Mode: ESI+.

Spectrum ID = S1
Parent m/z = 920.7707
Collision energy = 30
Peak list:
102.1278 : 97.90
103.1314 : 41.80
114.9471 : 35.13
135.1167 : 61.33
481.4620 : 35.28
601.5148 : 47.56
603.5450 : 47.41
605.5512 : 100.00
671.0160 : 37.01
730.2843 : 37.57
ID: Tentative composition C59H102NO6+. Estimated probability 0.75. Observed at 1240 s.
Peak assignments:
135.1167 C10H15+
481.4620 C31H61O3+
605.5512 C42H71NO+•

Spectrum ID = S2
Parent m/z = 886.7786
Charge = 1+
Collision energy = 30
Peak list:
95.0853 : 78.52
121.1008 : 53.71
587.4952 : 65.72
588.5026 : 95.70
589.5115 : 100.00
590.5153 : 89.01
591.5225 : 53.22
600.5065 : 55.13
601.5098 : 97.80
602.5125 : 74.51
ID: Tentative composition C56H102NO6+. The selected precursor is its M+2 isotope peak. Observed at 1241 s.

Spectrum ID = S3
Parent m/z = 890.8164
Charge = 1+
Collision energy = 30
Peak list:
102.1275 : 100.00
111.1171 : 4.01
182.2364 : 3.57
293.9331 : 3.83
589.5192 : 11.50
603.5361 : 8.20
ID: Tentative composition C56H108NO6+. Estimated probability 0.71. Observed at 1241 s.
Peak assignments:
111.1171 C8H15+
589.5192 C38H69O4+

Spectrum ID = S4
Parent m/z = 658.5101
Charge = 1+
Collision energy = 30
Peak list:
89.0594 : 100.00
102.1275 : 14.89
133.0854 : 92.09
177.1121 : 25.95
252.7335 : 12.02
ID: Tentative composition C33H72NO11+. Class: Organooxygen compounds. Estimated probability 0.70. Observed at 1241 s.
Candidates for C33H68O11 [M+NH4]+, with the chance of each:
C13-Alcohol-10-ethoxylate, CCCCCCCCCCCCCOCCOCCOCCOCCOCCOCCOCCOCCOCCOCCO 0.18
none of these 0.82
Peak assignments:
89.0594 C4H9O2+
133.0854 C6H13O3+
177.1121 C8H17O4+

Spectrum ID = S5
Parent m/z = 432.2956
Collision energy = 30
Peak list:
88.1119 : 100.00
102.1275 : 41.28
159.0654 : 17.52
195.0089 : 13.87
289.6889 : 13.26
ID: Tentative composition C22H42NO7+. A better scan would help confirm this. Estimated probability 0.71. Observed at 1241 s.
Peak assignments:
88.1119 C5H14N+
102.1275 C6H16N+
159.0654 C7H11O4+

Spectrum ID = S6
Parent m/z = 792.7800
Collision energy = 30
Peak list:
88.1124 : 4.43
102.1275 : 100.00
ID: Tentative composition C51H102NO4+. A better scan would help confirm this. Estimated probability 0.69. Observed at 1240 s.

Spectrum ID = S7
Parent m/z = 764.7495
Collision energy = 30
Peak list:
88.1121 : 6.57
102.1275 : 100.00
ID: Tentative composition C49H98NO4+. A better scan would help confirm this. Estimated probability 0.70. The spectrum may be mixed. Observed at 1240 s.

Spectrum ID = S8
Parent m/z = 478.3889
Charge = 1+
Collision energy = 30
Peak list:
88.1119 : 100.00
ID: Tentative composition C29H52NO4+. Estimated probability 0.80. Observed at 1241 s.
Peak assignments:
88.1119 C5H14N+

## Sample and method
Species: Caenorhabditis elegans
Instrument: Thermo Orbitrap ID-X Tribrid
Study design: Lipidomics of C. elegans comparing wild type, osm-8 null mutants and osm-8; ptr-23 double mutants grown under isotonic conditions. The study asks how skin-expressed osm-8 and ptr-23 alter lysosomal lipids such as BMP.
Run details: time: day 1 adult; method: positive mode lipidomics, C18; genotype: wild type; medium: NGM plates with OP50, 51 mM NaCl; material: whole worms (day 1 adults)
Study: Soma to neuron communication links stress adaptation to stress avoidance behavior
